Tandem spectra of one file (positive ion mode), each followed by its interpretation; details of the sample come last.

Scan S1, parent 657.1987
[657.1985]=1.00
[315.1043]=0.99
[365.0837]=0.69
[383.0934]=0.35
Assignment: Tentative formulas, best first: C27H38NaO17+ (89% of fragment height). Elutes at 4.0 min.

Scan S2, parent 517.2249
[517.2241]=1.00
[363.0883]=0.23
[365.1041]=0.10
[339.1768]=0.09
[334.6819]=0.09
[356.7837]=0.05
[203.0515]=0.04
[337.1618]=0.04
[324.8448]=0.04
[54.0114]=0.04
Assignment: Best ion formula, uncertain: C22H38NaO12+. This scan alone may not settle the call. Elutes at 4.0 min.
Assigned peaks: 203.0515 C6H12NaO6+; 337.1618 C16H26NaO6+; 339.1768 C16H28NaO6+; 363.0883 C12H20NaO11+; 365.1041 C12H22NaO11+; 517.2241 precursor

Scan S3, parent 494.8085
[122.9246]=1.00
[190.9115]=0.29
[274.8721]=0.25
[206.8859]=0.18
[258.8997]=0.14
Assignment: Reads as inorganic or metal-containing ion. Elutes at 1.8 min.

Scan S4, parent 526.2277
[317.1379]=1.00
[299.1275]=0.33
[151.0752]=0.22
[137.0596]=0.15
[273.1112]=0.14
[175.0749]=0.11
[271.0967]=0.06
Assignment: [M+NH4]+ of C25H32O11; a weak lead is 4,7'-Epoxy-3'-methoxy-4',5,9,9'-lignanetetrol 9'-glucoside, COc1cc(C2Oc3c(O)cc(CCCO)cc3C2COC2OC(CO)C(O)C(O)C2O)ccc1O or something close to it. Elutes at 3.8 min.
Candidates for C25H32O11 [M+NH4]+, with the chance of each: 4,7'-Epoxy-3'-methoxy-4',5,9,9'-lignanetetrol 9'-glucoside, COc1cc(C2Oc3c(O)cc(CCCO)cc3C2COC2OC(CO)C(O)C(O)C2O)ccc1O (28%); Massonianoside D, COc1cc(C2Oc3c(O)cc(CCCO)cc3C2CO)ccc1OC1OC(CO)C(O)C(O)C1O (4%); other (68%)
Assigned peaks: 137.0596 C8H9O2+; 151.0752 C9H11O2+; 175.0749 C11H11O2+; 271.0967 C16H15O4+; 273.1112 C16H17O4+; 299.1275 C18H19O4+; 317.1379 C18H21O5+

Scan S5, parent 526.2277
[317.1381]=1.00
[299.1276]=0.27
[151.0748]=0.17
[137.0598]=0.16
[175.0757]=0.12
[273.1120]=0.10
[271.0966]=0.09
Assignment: [M+NH4]+ of C25H32O11; a weak lead is 4,7'-Epoxy-3'-methoxy-4',5,9,9'-lignanetetrol 9'-glucoside, COc1cc(C2Oc3c(O)cc(CCCO)cc3C2COC2OC(CO)C(O)C(O)C2O)ccc1O or something close to it. Elutes at 3.8 min.
Candidates for C25H32O11 [M+NH4]+, with the chance of each: 4,7'-Epoxy-3'-methoxy-4',5,9,9'-lignanetetrol 9'-glucoside, COc1cc(C2Oc3c(O)cc(CCCO)cc3C2COC2OC(CO)C(O)C(O)C2O)ccc1O (28%); Massonianoside D, COc1cc(C2Oc3c(O)cc(CCCO)cc3C2CO)ccc1OC1OC(CO)C(O)C(O)C1O (4%); other (68%)
Assigned peaks: 137.0598 C8H9O2+; 151.0748 C9H11O2+; 175.0757 C11H11O2+; 271.0966 C16H15O4+; 273.1120 C16H17O4+; 299.1276 C18H19O4+; 317.1381 C18H21O5+

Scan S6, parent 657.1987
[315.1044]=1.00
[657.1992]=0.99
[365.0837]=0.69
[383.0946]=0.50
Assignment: Best ion formula, uncertain: C29H37O17+. This scan alone may not settle the call. Elutes at 4.0 min.

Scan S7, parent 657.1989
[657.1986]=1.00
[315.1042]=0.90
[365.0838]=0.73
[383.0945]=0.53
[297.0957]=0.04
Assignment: Best ion formula, uncertain: C29H37O17+. This scan alone may not settle the call. Elutes at 4.1 min.

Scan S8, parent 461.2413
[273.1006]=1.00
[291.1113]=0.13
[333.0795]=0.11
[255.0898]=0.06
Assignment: Tentative formulas, best first: C21H38N2O7P+ (70% of fragment height). Elutes at 3.8 min.

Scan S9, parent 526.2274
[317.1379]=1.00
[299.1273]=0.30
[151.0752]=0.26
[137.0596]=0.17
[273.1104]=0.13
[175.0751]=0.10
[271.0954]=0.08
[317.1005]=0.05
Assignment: [M+NH4]+ of C25H32O11; a weak lead is 4,7'-Epoxy-3'-methoxy-4',5,9,9'-lignanetetrol 9'-glucoside, COc1cc(C2Oc3c(O)cc(CCCO)cc3C2COC2OC(CO)C(O)C(O)C2O)ccc1O or something close to it. Elutes at 3.8 min.
Candidates for C25H32O11 [M+NH4]+, with the chance of each: 4,7'-Epoxy-3'-methoxy-4',5,9,9'-lignanetetrol 9'-glucoside, COc1cc(C2Oc3c(O)cc(CCCO)cc3C2COC2OC(CO)C(O)C(O)C2O)ccc1O (28%); Massonianoside D, COc1cc(C2Oc3c(O)cc(CCCO)cc3C2CO)ccc1OC1OC(CO)C(O)C(O)C1O (4%); other (68%)
Assigned peaks: 137.0596 C8H9O2+; 151.0752 C9H11O2+; 175.0751 C11H11O2+; 271.0954 C16H15O4+; 299.1273 C18H19O4+; 317.1005 C17H17O6+; 317.1379 C18H21O5+

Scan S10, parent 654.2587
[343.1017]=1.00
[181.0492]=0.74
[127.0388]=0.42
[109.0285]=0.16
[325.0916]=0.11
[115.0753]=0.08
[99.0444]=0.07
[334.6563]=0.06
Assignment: Best ion formula, uncertain: C27H44NO17+. This scan alone may not settle the call. Elutes at 4.0 min.
Assigned peaks: 99.0444 C5H7O2+; 109.0285 C6H5O2+; 115.0753 C6H11O2+; 127.0388 C6H7O3+; 181.0492 C9H9O4+; 325.0916 C15H17O8+; 343.1017 C15H19O9+

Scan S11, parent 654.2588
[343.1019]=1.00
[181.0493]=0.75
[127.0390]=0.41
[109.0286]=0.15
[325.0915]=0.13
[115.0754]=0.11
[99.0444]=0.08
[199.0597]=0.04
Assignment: Best ion formula, uncertain: C27H44NO17+. This scan alone may not settle the call. Elutes at 4.0 min.
Assigned peaks: 99.0444 C5H7O2+; 109.0286 C6H5O2+; 115.0754 C6H11O2+; 127.0390 C6H7O3+; 181.0493 C9H9O4+; 199.0597 C9H11O5+; 325.0915 C15H17O8+; 343.1019 C15H19O9+

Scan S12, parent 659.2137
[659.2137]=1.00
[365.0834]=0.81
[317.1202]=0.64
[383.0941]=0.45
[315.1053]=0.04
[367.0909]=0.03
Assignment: Best ion formula, uncertain: C27H40NaO17+. This scan alone may not settle the call. Elutes at 4.0 min.
Assigned peaks: 315.1053 C12H20NaO8+; 317.1202 C12H22NaO8+; 365.0834 C15H18NaO9+; 383.0941 C15H20NaO10+; 659.2137 precursor

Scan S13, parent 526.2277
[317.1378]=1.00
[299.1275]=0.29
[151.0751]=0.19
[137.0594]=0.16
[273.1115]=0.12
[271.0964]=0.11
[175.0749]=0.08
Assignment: [M+NH4]+ of C25H32O11; a weak lead is 4,7'-Epoxy-3'-methoxy-4',5,9,9'-lignanetetrol 9'-glucoside, COc1cc(C2Oc3c(O)cc(CCCO)cc3C2COC2OC(CO)C(O)C(O)C2O)ccc1O or something close to it. Elutes at 3.8 min.
Candidates for C25H32O11 [M+NH4]+, with the chance of each: 4,7'-Epoxy-3'-methoxy-4',5,9,9'-lignanetetrol 9'-glucoside, COc1cc(C2Oc3c(O)cc(CCCO)cc3C2COC2OC(CO)C(O)C(O)C2O)ccc1O (28%); Massonianoside D, COc1cc(C2Oc3c(O)cc(CCCO)cc3C2CO)ccc1OC1OC(CO)C(O)C(O)C1O (4%); other (68%)
Assigned peaks: 137.0594 C8H9O2+; 151.0751 C9H11O2+; 175.0749 C11H11O2+; 271.0964 C16H15O4+; 273.1115 C16H17O4+; 299.1275 C18H19O4+; 317.1378 C18H21O5+

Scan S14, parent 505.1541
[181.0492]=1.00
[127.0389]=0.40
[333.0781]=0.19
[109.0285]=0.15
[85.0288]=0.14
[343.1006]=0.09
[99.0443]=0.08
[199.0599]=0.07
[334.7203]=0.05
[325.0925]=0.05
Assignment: Best ion formula, uncertain: C21H29O14+. Elutes at 3.5 min.
Assigned peaks: 85.0288 C4H5O2+; 99.0443 C5H7O2+; 109.0285 C6H5O2+; 127.0389 C6H7O3+; 181.0492 C9H9O4+; 199.0599 C9H11O5+; 325.0925 C15H17O8+; 343.1006 C15H19O9+

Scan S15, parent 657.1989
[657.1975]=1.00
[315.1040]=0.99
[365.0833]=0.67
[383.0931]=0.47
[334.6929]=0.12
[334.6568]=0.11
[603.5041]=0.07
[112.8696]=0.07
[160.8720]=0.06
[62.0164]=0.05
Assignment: Tentative formulas, best first: C27H38NaO17+ (57% of fragment height). Elutes at 3.9 min.

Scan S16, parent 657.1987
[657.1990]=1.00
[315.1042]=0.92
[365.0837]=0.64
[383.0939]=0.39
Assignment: Tentative formulas, best first: C24H37N2O19+ (80% of fragment height); C27H38NaO17+ (76% of fragment height). Elutes at 4.0 min.

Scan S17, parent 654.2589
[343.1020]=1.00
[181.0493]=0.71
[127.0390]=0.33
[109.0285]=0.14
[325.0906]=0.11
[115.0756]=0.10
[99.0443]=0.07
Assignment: Ion C27H44NO17+, likely [M+NH4]+ of C27H40O17; structure open. This scan alone may not settle the call. Elutes at 4.0 min.
Assigned peaks: 99.0443 C5H7O2+; 109.0285 C6H5O2+; 115.0756 C6H11O2+; 127.0390 C6H7O3+; 181.0493 C9H9O4+; 325.0906 C15H17O8+; 343.1020 C15H19O9+

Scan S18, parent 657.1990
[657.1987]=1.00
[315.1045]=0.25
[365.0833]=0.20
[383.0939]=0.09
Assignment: Best ion formula, uncertain: C29H37O17+. This scan alone may not settle the call. Elutes at 4.1 min.

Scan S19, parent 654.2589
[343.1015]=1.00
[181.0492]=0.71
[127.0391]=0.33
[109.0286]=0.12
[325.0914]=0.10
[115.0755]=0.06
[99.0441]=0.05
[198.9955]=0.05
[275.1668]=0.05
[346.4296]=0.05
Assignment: By mass alone: 127.0391 C6H7O3+, 115.0755 C6H11O2+, 109.0286 C6H5O2+. Tentative formulas, best first: C27H44NO17+ (80% of fragment height). Elutes at 4.1 min.

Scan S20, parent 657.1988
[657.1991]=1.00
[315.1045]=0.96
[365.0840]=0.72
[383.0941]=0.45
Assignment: Tentative formulas, best first: C24H37N2O19+ (79% of fragment height). Elutes at 4.0 min.

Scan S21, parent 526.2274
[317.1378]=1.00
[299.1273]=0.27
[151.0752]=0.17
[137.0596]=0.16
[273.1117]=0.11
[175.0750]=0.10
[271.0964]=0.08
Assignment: [M+NH4]+ of C25H32O11; a weak lead is 4,7'-Epoxy-3'-methoxy-4',5,9,9'-lignanetetrol 9'-glucoside, COc1cc(C2Oc3c(O)cc(CCCO)cc3C2COC2OC(CO)C(O)C(O)C2O)ccc1O or something close to it. Elutes at 4.0 min.
Candidates for C25H32O11 [M+NH4]+, with the chance of each: 4,7'-Epoxy-3'-methoxy-4',5,9,9'-lignanetetrol 9'-glucoside, COc1cc(C2Oc3c(O)cc(CCCO)cc3C2COC2OC(CO)C(O)C(O)C2O)ccc1O (28%); Massonianoside D, COc1cc(C2Oc3c(O)cc(CCCO)cc3C2CO)ccc1OC1OC(CO)C(O)C(O)C1O (4%); other (68%)
Assigned peaks: 137.0596 C8H9O2+; 151.0752 C9H11O2+; 175.0750 C11H11O2+; 271.0964 C16H15O4+; 273.1117 C16H17O4+; 299.1273 C18H19O4+; 317.1378 C18H21O5+

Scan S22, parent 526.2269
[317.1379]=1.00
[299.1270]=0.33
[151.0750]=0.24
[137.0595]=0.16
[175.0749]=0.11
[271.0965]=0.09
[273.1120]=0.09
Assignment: [M+NH4]+ of C25H32O11; a weak lead is 4,7'-Epoxy-3'-methoxy-4',5,9,9'-lignanetetrol 9'-glucoside, COc1cc(C2Oc3c(O)cc(CCCO)cc3C2COC2OC(CO)C(O)C(O)C2O)ccc1O or something close to it. Elutes at 4.0 min.
Candidates for C25H32O11 [M+NH4]+, with the chance of each: 4,7'-Epoxy-3'-methoxy-4',5,9,9'-lignanetetrol 9'-glucoside, COc1cc(C2Oc3c(O)cc(CCCO)cc3C2COC2OC(CO)C(O)C(O)C2O)ccc1O (28%); Massonianoside D, COc1cc(C2Oc3c(O)cc(CCCO)cc3C2CO)ccc1OC1OC(CO)C(O)C(O)C1O (4%); other (68%)
Assigned peaks: 137.0595 C8H9O2+; 151.0750 C9H11O2+; 175.0749 C11H11O2+; 271.0965 C16H15O4+; 273.1120 C16H17O4+; 299.1270 C18H19O4+; 317.1379 C18H21O5+

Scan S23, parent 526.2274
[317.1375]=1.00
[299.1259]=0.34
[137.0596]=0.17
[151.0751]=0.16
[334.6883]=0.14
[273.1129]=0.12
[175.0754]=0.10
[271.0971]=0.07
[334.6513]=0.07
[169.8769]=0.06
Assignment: Ion C25H36NO11+, likely [M+NH4]+ of C25H32O11; structure open. This scan alone may not settle the call. Elutes at 3.8 min.
Candidates for C25H32O11 [M+NH4]+, with the chance of each: 4,7'-Epoxy-3'-methoxy-4',5,9,9'-lignanetetrol 9'-glucoside, COc1cc(C2Oc3c(O)cc(CCCO)cc3C2COC2OC(CO)C(O)C(O)C2O)ccc1O (6%); COc1cc(CCCO)cc2c1OC(c1ccc(O)c(O)c1)C2COC1OC(CO)C(O)C(O)C1O (in silico) (3%); COc1cc(C2Oc3cc(CCCO)c(OC4OC(CO)C(O)C(O)C4O)cc3C2CO)ccc1O (3%); other (88%)
Assigned peaks: 137.0596 C8H9O2+; 151.0751 C9H11O2+; 175.0754 C11H11O2+; 271.0971 C16H15O4+; 273.1129 C16H17O4+; 317.1375 C18H21O5+

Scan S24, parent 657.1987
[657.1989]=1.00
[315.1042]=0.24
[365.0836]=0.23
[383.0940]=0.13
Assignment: The ion is C29H37O17+. This scan alone may not settle the call. Elutes at 4.0 min.

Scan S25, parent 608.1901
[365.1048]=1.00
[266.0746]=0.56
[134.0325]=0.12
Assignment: Tentative formulas, best first: C27H34N3O11S+ (90% of fragment height). Elutes at 1.8 min.

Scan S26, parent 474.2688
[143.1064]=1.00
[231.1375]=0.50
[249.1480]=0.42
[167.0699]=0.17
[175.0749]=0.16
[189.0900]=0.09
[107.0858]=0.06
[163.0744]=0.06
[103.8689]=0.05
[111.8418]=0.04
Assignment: Best ion formula, uncertain: C23H40NO9+. This scan alone may not settle the call. Elutes at 3.9 min.
Assigned peaks: 107.0858 C8H11+; 143.1064 C8H15O2+; 163.0744 C10H11O2+; 167.0699 C9H11O3+; 175.0749 C11H11O2+; 189.0900 C12H13O2+; 231.1375 C15H19O2+; 249.1480 C15H21O3+

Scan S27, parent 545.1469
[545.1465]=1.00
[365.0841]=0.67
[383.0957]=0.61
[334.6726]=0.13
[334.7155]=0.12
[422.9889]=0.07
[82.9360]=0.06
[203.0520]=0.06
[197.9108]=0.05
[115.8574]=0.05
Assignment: Ion C21H30NaO15+, likely [M+Na]+ of C21H30O15; structure open. This scan alone may not settle the call. Elutes at 2.1 min.
Assigned peaks: 203.0520 C6H12NaO6+; 365.0841 C15H18NaO9+; 383.0957 C15H20NaO10+; 545.1465 precursor

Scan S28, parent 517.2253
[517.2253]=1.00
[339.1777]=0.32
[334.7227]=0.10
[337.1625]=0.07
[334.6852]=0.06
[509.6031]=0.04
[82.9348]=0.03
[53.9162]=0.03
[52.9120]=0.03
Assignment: Ion C22H38NaO12+, likely [M+Na]+ of C22H38O12; structure open. This scan alone may not settle the call. Elutes at 3.8 min.
Assigned peaks: 337.1625 C16H26NaO6+; 339.1777 C16H28NaO6+; 517.2253 precursor

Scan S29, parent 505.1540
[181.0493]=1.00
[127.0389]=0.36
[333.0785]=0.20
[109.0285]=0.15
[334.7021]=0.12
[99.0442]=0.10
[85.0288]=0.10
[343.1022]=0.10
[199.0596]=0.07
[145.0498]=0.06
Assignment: Best ion formula, uncertain: C21H29O14+. Elutes at 3.5 min.
Assigned peaks: 85.0288 C4H5O2+; 99.0442 C5H7O2+; 109.0285 C6H5O2+; 127.0389 C6H7O3+; 145.0498 C6H9O4+; 181.0493 C9H9O4+; 199.0596 C9H11O5+; 343.1022 C15H19O9+

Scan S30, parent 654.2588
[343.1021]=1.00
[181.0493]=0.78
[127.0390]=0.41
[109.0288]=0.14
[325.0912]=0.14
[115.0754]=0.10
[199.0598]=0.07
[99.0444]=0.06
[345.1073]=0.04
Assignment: Best ion formula, uncertain: C27H44NO17+. This scan alone may not settle the call. Elutes at 4.0 min.
Assigned peaks: 99.0444 C5H7O2+; 109.0288 C6H5O2+; 115.0754 C6H11O2+; 127.0390 C6H7O3+; 181.0493 C9H9O4+; 199.0598 C9H11O5+; 325.0912 C15H17O8+; 343.1021 C15H19O9+

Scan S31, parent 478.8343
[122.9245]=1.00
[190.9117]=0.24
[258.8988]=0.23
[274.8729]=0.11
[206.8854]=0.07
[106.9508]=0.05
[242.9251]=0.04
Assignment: Reads as inorganic or metal-containing ion. Elutes at 1.8 min.

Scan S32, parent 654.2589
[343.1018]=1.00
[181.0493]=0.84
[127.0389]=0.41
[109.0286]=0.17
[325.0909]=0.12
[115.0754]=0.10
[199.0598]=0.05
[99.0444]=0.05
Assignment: Ion C27H44NO17+, likely [M+NH4]+ of C27H40O17; structure open. This scan alone may not settle the call. Elutes at 4.0 min.
Assigned peaks: 99.0444 C5H7O2+; 109.0286 C6H5O2+; 115.0754 C6H11O2+; 127.0389 C6H7O3+; 181.0493 C9H9O4+; 199.0598 C9H11O5+; 325.0909 C15H17O8+; 343.1018 C15H19O9+

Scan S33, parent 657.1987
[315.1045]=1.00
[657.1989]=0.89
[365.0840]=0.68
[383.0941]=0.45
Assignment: Best ion formula, uncertain: C29H37O17+. This scan alone may not settle the call. Elutes at 4.0 min.

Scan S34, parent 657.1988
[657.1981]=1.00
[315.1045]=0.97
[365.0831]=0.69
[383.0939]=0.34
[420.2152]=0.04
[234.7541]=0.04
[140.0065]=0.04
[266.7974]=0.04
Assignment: Best ion formula, uncertain: C29H37O17+. This scan alone may not settle the call. Elutes at 4.1 min.

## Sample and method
Organism: Thymus praecox
Mass spectrometer: Orbitrap Fusion
Setting: botanical garden, adult live plants
Material: flower
Dataset: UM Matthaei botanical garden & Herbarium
Keywords: Plant peptides
MassIVE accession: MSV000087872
